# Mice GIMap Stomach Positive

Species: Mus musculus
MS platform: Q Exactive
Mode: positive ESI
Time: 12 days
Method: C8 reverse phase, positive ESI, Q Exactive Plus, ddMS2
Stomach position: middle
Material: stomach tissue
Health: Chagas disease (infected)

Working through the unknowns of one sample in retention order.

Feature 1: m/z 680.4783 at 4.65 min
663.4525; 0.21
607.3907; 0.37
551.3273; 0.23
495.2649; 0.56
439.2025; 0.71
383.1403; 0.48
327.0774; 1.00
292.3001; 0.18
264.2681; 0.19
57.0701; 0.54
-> [M+NH4]+ of C42H63O4P, probably Tris(2,4-di-tert-butylphenyl)phosphate, CC(C)(C)c1ccc(OP(=O)(Oc2ccc(C(C)(C)C)cc2C(C)(C)C)Oc2ccc(C(C)(C)C)cc2C(C)(C)C)c(C(C)(C)C)c1. (p = 0.73).
Ranked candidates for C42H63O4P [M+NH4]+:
  Tris(2,4-di-tert-butylphenyl)phosphate, CC(C)(C)c1ccc(OP(=O)(Oc2ccc(C(C)(C)C)cc2C(C)(C)C)Oc2ccc(C(C)(C)C)cc2C(C)(C)C)c(C(C)(C)C)c1 (73%)
  other (27%)
Assigned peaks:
  57.0701 = C4H9+ from *C(C)(C)C
  264.2681 = C18H34N+
  292.3001 = C20H38N+
  327.0774 = C18H16O4P+
  383.1403 = C22H24O4P+
  439.2025 = C26H32O4P+
  495.2649 = C30H40O4P+
  551.3273 = C34H48O4P+
  607.3907 = C38H56O4P+
  663.4525 = C42H64O4P+

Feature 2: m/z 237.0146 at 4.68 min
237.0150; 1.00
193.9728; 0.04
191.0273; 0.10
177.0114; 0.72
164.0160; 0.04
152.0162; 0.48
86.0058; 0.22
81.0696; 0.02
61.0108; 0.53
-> Tentatively 2-(4,5-dihydro-1,3-thiazol-2-yl)-1,3-benzothiazol-6-ol, Oc1ccc2nc(C3=NCCS3)sc2c1 (C10H8N2OS2, [M+H]+). (p = 0.52).
Ranked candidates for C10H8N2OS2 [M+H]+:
  2-(4,5-dihydro-1,3-thiazol-2-yl)-1,3-benzothiazol-6-ol, Oc1ccc2nc(C3=NCCS3)sc2c1 (52%)
  2-(4,5-dihydro-1,3-thiazol-2-yl)-1,2-benzothiazol-3-one, O=c1c2ccccc2sn1C1=NCCS1 (4%)
  2-(4,5-dihydro-1,3-thiazol-2-yl)-1,3-benzothiazol-4-ol, Oc1cccc2sc(C3=NCCS3)nc12 (4%)
  other (40%)
Assigned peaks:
  61.0108 = C2H5S+
  86.0058 = C3H4NS+
  152.0162 = C7H6NOS+
  164.0160 = C8H6NOS+
  177.0114 = C8H5N2OS+
  191.0273 = C9H7N2OS+
  237.0150 = C10H9N2OS2+ precursor

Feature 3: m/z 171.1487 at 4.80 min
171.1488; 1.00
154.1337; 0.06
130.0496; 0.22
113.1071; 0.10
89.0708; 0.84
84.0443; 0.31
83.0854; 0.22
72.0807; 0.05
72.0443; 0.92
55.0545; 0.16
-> Ion C9H19N2O+, likely [M+H]+ of C9H18N2O; structure open. (p = 0.80).
Assigned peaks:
  55.0545 = C4H7+
  72.0443 = C3H6NO+
  72.0807 = C4H10N+
  83.0854 = C6H11+
  84.0443 = C4H6NO+
  89.0708 = C3H9N2O+
  113.1071 = C6H13N2+
  171.1488 = C9H19N2O+ precursor

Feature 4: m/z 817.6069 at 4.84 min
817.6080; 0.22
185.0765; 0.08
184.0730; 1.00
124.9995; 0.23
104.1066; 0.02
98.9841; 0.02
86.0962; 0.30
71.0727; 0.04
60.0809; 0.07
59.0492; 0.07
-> By mass alone: 86.0962 C5H12N+, 60.0809 C3H10N+, 59.0492 C3H7O+.

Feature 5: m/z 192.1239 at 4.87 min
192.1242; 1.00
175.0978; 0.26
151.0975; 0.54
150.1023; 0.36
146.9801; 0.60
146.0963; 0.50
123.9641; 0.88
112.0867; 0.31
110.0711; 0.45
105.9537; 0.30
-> Best ion formula, uncertain: C9H14N5+. (p = 0.57).
Assigned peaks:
  110.0711 = C5H8N3+
  112.0867 = C5H10N3+
  150.1023 = C8H12N3+
  151.0975 = C7H11N4+
  175.0978 = C9H11N4+
  192.1242 = C9H14N5+ precursor

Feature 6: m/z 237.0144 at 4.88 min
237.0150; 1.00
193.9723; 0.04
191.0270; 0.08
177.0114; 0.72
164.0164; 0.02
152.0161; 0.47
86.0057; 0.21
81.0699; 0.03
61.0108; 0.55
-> Tentatively 2-(4,5-dihydro-1,3-thiazol-2-yl)-1,3-benzothiazol-6-ol, Oc1ccc2nc(C3=NCCS3)sc2c1 (C10H8N2OS2, [M+H]+). (p = 0.52).
Ranked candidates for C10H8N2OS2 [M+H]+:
  2-(4,5-dihydro-1,3-thiazol-2-yl)-1,3-benzothiazol-6-ol, Oc1ccc2nc(C3=NCCS3)sc2c1 (52%)
  2-(4,5-dihydro-1,3-thiazol-2-yl)-1,2-benzothiazol-3-one, O=c1c2ccccc2sn1C1=NCCS1 (4%)
  2-(4,5-dihydro-1,3-thiazol-2-yl)-1,3-benzothiazol-4-ol, Oc1cccc2sc(C3=NCCS3)nc12 (4%)
  other (40%)
Assigned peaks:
  61.0108 = C2H5S+
  86.0057 = C3H4NS+
  152.0161 = C7H6NOS+
  177.0114 = C8H5N2OS+
  191.0270 = C9H7N2OS+
  237.0150 = C10H9N2OS2+ precursor

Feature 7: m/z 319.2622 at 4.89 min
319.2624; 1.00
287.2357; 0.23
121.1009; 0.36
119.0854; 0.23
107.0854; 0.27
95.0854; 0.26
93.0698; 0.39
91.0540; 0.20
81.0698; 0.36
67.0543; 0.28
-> A weak lead: FA 20:3;O methyl ester, C21H36O3, [M+H-H2O]+. (p = 0.74).
Assigned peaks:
  67.0543 = C5H7+
  81.0698 = C6H9+
  91.0540 = C7H7+
  93.0698 = C7H9+
  95.0854 = C7H11+
  107.0854 = C8H11+
  119.0854 = C9H11+
  121.1009 = C9H13+
  287.2357 = C20H31O+
  319.2624 = C21H35O2+ precursor

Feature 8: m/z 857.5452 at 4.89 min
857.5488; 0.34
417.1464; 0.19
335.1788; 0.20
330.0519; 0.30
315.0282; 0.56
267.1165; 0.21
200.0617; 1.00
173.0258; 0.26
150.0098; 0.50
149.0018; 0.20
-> No confident match or formula.

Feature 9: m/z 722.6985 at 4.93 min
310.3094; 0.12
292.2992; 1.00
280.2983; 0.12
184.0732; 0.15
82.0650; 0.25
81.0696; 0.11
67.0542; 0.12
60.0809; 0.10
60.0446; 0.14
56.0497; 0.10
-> Ion C46H92NO4+, likely [M+H]+ of C46H91NO4; structure open. (p = 0.89).
Assigned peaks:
  56.0497 = C3H6N+
  60.0446 = C2H6NO+
  60.0809 = C3H10N+
  67.0542 = C5H7+
  81.0696 = C6H9+
  82.0650 = C5H8N+
  292.2992 = C20H38N+
  310.3094 = C20H40NO+

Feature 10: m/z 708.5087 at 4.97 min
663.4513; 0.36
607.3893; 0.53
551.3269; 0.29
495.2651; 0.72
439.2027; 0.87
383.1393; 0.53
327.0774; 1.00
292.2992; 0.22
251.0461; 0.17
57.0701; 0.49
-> Losses from the precursor: C2H7N to 663.4513. By mass alone: 57.0701 C4H9+.

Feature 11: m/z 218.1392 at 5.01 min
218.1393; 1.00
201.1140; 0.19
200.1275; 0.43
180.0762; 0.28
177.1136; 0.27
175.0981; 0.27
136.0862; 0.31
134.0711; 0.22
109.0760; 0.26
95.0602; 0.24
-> Ion formula C11H16N5+; adduct and structure open. A better scan would help confirm this. (p = 0.91).
Assigned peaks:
  95.0602 = C5H7N2+
  109.0760 = C6H9N2+
  134.0711 = C7H8N3+
  136.0862 = C7H10N3+
  175.0981 = C9H11N4+
  201.1140 = C11H13N4+
  218.1393 = C11H16N5+ precursor

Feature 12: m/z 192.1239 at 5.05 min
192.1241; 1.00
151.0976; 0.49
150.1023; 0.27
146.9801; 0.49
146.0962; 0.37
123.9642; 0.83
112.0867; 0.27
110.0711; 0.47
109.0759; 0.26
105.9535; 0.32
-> Best ion formula, uncertain: C9H14N5+. (p = 0.57).
Assigned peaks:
  109.0759 = C6H9N2+
  110.0711 = C5H8N3+
  112.0867 = C5H10N3+
  150.1023 = C8H12N3+
  151.0976 = C7H11N4+
  192.1241 = C9H14N5+ precursor

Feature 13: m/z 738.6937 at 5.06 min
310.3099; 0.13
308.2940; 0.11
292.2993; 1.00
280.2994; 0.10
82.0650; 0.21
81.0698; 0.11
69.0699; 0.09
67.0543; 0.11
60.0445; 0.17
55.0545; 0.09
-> A weak lead: Cer 46:1;O4, C46H91NO5, [M+H]+. (p = 0.62).
Assigned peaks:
  55.0545 = C4H7+
  60.0445 = C2H6NO+
  67.0543 = C5H7+
  69.0699 = C5H9+
  81.0698 = C6H9+
  82.0650 = C5H8N+
  280.2994 = C19H38N+
  292.2993 = C20H38N+
  308.2940 = C20H38NO+
  310.3099 = C20H40NO+

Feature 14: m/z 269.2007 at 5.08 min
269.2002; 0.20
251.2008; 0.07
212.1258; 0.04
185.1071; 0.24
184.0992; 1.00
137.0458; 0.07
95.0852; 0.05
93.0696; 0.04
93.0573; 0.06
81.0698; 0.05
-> [M+H]+ of C18H24N2, probably 6PPD, CC(C)CC(C)Nc1ccc(Nc2ccccc2)cc1. (p = 0.83).
Ranked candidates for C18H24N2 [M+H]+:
  6PPD, CC(C)CC(C)Nc1ccc(Nc2ccccc2)cc1 (83%)
  other (17%)
Assigned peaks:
  81.0698 = C6H9+
  93.0696 = C7H9+
  95.0852 = C7H11+
  184.0992 = C12H12N2+•
  185.1071 = C12H13N2+
  269.2002 = C18H25N2+ precursor

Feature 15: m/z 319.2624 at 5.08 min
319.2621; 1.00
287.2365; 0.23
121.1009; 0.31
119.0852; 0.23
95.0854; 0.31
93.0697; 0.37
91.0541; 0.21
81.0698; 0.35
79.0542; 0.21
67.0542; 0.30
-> A weak lead: FA 20:3;O methyl ester, C21H36O3, [M+H-H2O]+. (p = 0.74).
Assigned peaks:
  67.0542 = C5H7+
  79.0542 = C6H7+
  81.0698 = C6H9+
  91.0541 = C7H7+
  93.0697 = C7H9+
  95.0854 = C7H11+
  119.0852 = C9H11+
  121.1009 = C9H13+
  287.2365 = C20H31O+
  319.2621 = C21H35O2+ precursor

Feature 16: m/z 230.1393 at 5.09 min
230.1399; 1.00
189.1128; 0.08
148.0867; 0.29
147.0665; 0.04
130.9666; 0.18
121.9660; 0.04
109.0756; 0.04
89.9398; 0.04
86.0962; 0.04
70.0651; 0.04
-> Ion C12H16N5+, likely [M+H]+ of C12H15N5; structure open. A better scan would help confirm this. (p = 0.89).
Assigned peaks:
  70.0651 = C4H8N+
  86.0962 = C5H12N+
  109.0756 = C6H9N2+
  147.0665 = C7H7N4+
  148.0867 = C8H10N3+
  189.1128 = C10H13N4+
  230.1399 = C12H16N5+ precursor

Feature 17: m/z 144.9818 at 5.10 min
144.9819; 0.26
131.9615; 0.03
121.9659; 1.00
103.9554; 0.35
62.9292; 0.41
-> Likely inorganic or metal-containing ion. (p = 0.80)

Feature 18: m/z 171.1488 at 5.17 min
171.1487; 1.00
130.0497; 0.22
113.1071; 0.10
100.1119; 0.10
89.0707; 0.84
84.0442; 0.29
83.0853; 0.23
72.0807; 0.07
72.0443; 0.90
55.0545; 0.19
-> Ion C9H19N2O+, likely [M+H]+ of C9H18N2O; structure open. (p = 0.84).
Ranked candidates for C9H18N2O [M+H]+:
  3-Cyclohexyl-1,1-dimethylurea, CN(C)C(=O)NC1CCCCC1 (39%)
  other (61%)
Assigned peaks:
  55.0545 = C4H7+
  72.0443 = C3H6NO+
  72.0807 = C4H10N+
  83.0853 = C6H11+
  84.0442 = C4H6NO+
  89.0707 = C3H9N2O+
  100.1119 = C6H14N+
  113.1071 = C6H13N2+
  171.1487 = C9H19N2O+ precursor

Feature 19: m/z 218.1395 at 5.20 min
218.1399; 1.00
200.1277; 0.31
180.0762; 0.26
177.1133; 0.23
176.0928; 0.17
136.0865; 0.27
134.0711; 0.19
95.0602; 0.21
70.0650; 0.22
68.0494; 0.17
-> Best ion formula, uncertain: C11H16N5+. A better scan would help confirm this. (p = 0.69).
Assigned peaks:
  68.0494 = C4H6N+
  70.0650 = C4H8N+
  95.0602 = C5H7N2+
  134.0711 = C7H8N3+
  136.0865 = C7H10N3+
  176.0928 = C8H10N5+
  218.1399 = C11H16N5+ precursor

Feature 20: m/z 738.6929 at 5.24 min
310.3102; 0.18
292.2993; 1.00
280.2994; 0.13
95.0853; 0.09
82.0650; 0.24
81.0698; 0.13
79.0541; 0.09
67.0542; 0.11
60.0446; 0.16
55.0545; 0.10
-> A weak lead: Cer 46:1;O4, C46H91NO5, [M+H]+. (p = 0.62).
Assigned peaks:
  55.0545 = C4H7+
  60.0446 = C2H6NO+
  67.0542 = C5H7+
  79.0541 = C6H7+
  81.0698 = C6H9+
  82.0650 = C5H8N+
  95.0853 = C7H11+
  280.2994 = C19H38N+
  292.2993 = C20H38N+
  310.3102 = C20H40NO+

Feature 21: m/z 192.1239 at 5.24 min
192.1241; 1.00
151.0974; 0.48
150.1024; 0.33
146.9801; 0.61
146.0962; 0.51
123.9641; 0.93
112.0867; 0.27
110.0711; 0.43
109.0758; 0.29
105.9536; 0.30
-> Best ion formula, uncertain: C9H14N5+. (p = 0.57).
Assigned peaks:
  109.0758 = C6H9N2+
  110.0711 = C5H8N3+
  112.0867 = C5H10N3+
  150.1024 = C8H12N3+
  151.0974 = C7H11N4+
  192.1241 = C9H14N5+ precursor

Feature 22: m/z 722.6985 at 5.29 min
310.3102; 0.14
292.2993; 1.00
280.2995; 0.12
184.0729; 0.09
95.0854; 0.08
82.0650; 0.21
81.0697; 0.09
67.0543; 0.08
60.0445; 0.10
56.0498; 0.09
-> Ion C46H92NO4+, likely [M+H]+ of C46H91NO4; structure open. (p = 0.89).
Assigned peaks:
  56.0498 = C3H6N+
  60.0445 = C2H6NO+
  67.0543 = C5H7+
  81.0697 = C6H9+
  82.0650 = C5H8N+
  95.0854 = C7H11+
  280.2995 = C19H38N+
  292.2993 = C20H38N+
  310.3102 = C20H40NO+

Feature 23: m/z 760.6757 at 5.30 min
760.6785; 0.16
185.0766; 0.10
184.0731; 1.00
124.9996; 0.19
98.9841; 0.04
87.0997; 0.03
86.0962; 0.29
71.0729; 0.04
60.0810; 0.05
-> By mass alone: 86.0962 C5H12N+, 60.0810 C3H10N+.

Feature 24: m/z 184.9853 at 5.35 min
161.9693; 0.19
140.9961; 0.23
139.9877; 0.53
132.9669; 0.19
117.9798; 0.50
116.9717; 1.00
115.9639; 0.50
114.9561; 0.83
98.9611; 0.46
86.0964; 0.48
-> Likely inorganic or metal-containing ion. (p = 0.80)

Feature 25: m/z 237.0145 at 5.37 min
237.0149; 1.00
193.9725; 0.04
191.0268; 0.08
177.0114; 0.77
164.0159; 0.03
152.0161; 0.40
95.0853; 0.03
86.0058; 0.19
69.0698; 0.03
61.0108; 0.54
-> Tentatively 2-(4,5-dihydro-1,3-thiazol-2-yl)-1,3-benzothiazol-6-ol, Oc1ccc2nc(C3=NCCS3)sc2c1 (C10H8N2OS2, [M+H]+). (p = 0.52).
Ranked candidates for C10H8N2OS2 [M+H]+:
  2-(4,5-dihydro-1,3-thiazol-2-yl)-1,3-benzothiazol-6-ol, Oc1ccc2nc(C3=NCCS3)sc2c1 (52%)
  2-(4,5-dihydro-1,3-thiazol-2-yl)-1,2-benzothiazol-3-one, O=c1c2ccccc2sn1C1=NCCS1 (4%)
  2-(4,5-dihydro-1,3-thiazol-2-yl)-1,3-benzothiazol-4-ol, Oc1cccc2sc(C3=NCCS3)nc12 (4%)
  other (40%)
Assigned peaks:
  61.0108 = C2H5S+
  86.0058 = C3H4NS+
  152.0161 = C7H6NOS+
  177.0114 = C8H5N2OS+
  191.0268 = C9H7N2OS+
  237.0149 = C10H9N2OS2+ precursor

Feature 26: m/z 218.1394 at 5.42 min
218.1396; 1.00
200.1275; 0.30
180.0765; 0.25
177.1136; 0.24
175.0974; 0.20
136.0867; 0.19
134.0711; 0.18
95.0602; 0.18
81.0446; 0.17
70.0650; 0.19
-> Ion formula C11H16N5+; adduct and structure open. This ion alone may not settle the call. (p = 0.98).
Assigned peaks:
  70.0650 = C4H8N+
  81.0446 = C4H5N2+
  95.0602 = C5H7N2+
  134.0711 = C7H8N3+
  136.0867 = C7H10N3+
  175.0974 = C9H11N4+
  218.1396 = C11H16N5+ precursor

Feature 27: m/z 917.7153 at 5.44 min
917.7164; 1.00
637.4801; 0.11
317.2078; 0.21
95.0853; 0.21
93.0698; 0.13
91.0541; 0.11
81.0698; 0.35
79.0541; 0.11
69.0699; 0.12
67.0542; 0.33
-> Best ion formula, uncertain: C57H98NaO7+.
Assigned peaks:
  67.0542 = C5H7+
  69.0699 = C5H9+
  79.0541 = C6H7+
  81.0698 = C6H9+
  91.0541 = C7H7+
  93.0698 = C7H9+
  95.0853 = C7H11+
  317.2078 = C18H30NaO3+
  917.7164 = C57H98NaO7+ precursor

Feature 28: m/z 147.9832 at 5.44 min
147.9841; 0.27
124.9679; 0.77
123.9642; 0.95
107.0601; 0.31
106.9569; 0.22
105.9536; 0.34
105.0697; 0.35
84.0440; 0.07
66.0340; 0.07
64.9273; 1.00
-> Likely inorganic or metal-containing ion. (p = 0.80)

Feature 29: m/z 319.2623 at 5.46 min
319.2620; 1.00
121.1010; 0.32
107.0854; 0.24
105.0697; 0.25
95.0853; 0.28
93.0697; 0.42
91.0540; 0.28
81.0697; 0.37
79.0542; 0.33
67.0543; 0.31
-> A weak lead: FA 20:3;O methyl ester, C21H36O3, [M+H-H2O]+. (p = 0.74).
Assigned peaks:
  67.0543 = C5H7+
  79.0542 = C6H7+
  81.0697 = C6H9+
  91.0540 = C7H7+
  93.0697 = C7H9+
  95.0853 = C7H11+
  105.0697 = C8H9+
  107.0854 = C8H11+
  121.1010 = C9H13+
  319.2620 = C21H35O2+ precursor

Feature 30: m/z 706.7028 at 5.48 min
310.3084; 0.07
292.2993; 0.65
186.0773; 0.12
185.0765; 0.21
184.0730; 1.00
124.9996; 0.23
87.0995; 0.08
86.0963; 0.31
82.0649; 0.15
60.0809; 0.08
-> By mass alone: 86.0963 C5H12N+, 82.0649 C5H8N+, 60.0809 C3H10N+.
